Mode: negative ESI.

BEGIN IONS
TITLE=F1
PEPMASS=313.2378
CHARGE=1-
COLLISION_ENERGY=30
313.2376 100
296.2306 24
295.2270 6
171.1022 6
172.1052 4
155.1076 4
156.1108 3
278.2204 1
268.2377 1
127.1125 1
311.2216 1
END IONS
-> Ion C18H33O4-, likely [M-H]- of C18H34O4; structure open. RT 5.1 min.

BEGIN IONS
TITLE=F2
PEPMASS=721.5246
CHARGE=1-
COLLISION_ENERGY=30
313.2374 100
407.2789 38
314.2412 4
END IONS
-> Best ion formula, uncertain: C42H73O9-. (p = 0.58). RT 5.1 min.
Annotated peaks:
407.2789 C24H39O5-
313.2374 C18H33O4-

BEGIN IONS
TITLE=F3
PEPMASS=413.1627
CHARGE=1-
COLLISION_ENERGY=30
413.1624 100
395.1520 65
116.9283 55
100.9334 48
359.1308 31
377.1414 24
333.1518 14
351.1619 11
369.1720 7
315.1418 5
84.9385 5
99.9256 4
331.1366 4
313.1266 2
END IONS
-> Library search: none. Formula: undetermined. Neutral losses: H2O to 395.1520, 2 H2O to 377.1414, CO2 to 369.1720, 3 H2O to 359.1308. RT 5.1 min.

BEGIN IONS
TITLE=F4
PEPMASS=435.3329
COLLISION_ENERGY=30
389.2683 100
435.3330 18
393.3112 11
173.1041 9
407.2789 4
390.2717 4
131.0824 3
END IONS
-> Probably FA 18:2 amide of arginine, C24H44N4O3, as [M-H]-. (p = 0.72) The spectrum may be mixed. RT 5.1 min.
Annotated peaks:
435.3330 precursor
393.3112 C23H41N2O3- loss of CH2N2
389.2683 C22H35N3O3-•
173.1041 C6H13N4O2-

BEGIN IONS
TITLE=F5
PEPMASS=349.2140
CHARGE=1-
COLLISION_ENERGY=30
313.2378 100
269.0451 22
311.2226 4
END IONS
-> Ion C18H34ClO4-, likely [M+Cl]- of C18H34O4; structure open. Likely class: Fatty Acyls. (p = 0.79). RT 5.1 min.
Possible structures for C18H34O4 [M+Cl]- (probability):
0.10 9-hydroxy-9-(5-pentyloxolan-2-yl)nonanoic acid, CCCCCC1CCC(C(O)CCCCCCCC(=O)O)O1
0.90 none of these
Annotated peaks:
313.2378 C18H33O4- loss of HCl

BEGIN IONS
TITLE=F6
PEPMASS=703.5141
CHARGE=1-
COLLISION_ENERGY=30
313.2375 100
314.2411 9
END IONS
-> Best ion formula, uncertain: C42H71O8-. (p = 0.81). RT 5.1 min.
Annotated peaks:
313.2375 C18H33O4-

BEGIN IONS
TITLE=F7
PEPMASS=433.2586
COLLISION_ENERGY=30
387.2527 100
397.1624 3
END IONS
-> Best ion formula, uncertain: C25H37O6-. Likely class: Steroids and steroid derivatives. (p = 0.90). RT 5.1 min.
Annotated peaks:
387.2527 C24H35O4- loss of CH2O2

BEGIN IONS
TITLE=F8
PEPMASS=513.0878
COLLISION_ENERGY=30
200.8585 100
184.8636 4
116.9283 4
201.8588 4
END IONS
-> Likely inorganic or metal-containing ion. (p = 0.80). RT 5.1 min.

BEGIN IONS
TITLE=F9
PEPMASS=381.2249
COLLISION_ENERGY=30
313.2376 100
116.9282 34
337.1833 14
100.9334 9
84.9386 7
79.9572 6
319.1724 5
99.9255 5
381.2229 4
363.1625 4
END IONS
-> A weak lead: FA 18:1;O2, C18H34O4, [M-H+HCOONa]-. This ion alone may not settle the call. (p = 0.55) The spectrum may be mixed. RT 5.1 min.
Annotated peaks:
381.2229 precursor
313.2376 C18H33O4- loss of CHNaO2

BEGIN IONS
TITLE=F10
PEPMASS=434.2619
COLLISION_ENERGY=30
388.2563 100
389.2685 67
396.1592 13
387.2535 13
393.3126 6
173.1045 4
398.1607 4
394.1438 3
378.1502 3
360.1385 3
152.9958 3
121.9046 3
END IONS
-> Best ion formula, uncertain: C25H37O6-. What was isolated is the M+1 isotope of that ion. RT 5.1 min.

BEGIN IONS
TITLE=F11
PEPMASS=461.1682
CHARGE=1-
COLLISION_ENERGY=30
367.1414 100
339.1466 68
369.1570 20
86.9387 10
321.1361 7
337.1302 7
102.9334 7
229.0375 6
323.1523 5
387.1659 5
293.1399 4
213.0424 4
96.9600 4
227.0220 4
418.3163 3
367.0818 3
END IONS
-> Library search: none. Formula: undetermined. RT 5.1 min.

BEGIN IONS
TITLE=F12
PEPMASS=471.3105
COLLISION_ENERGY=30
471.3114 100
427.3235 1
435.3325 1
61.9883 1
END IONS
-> Best ion formula, uncertain: C29H43O5-. A better scan would help confirm this. RT 5.1 min.

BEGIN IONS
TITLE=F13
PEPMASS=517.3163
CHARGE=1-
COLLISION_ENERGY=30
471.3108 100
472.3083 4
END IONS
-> Best ion formula, uncertain: C30H45O7-. (p = 0.78). RT 5.1 min.
Annotated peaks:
471.3108 C29H43O5- loss of CH2O2

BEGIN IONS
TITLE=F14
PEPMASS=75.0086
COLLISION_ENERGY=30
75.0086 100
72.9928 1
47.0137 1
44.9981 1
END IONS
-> The ion is C2H3O3-. (p = 1.00). RT 5.1 min.
Annotated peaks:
75.0086 precursor
47.0137 CH3O2- loss of CO
44.9981 CHO2- loss of CH2O

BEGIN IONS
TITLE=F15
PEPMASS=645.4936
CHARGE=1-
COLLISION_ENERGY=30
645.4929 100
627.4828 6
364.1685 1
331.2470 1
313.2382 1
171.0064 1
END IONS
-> Ion C36H69O9-, likely [M-H]- of C36H70O9; structure open. (p = 0.78). RT 5.1 min.
Possible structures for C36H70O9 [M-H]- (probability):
0.24 O=C(O)CCCCCCCC(O)C(O)CCCCCCCCOC(=O)CCCCCCCC(O)C(O)CCCCCCCCO
0.03 O=C(O)CCCCCCCC(OC(CCCCCCCC(=O)O)C(O)CCCCCCCCO)C(O)CCCCCCCCO (in silico)
0.73 none of these
Annotated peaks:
645.4929 precursor
627.4828 C36H67O8- loss of H2O
313.2382 C18H33O4-

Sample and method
Source: Mus musculus
Mass spectrometer: Thermo Orbitrap Exploris 120
Dose: 24 mg/kg
Material: ileal contents
Treatment: sodium fluoride (gavage)
Extract: 80% methanol-water
Strain: C57BL/6J
Time: 8 weeks
Study: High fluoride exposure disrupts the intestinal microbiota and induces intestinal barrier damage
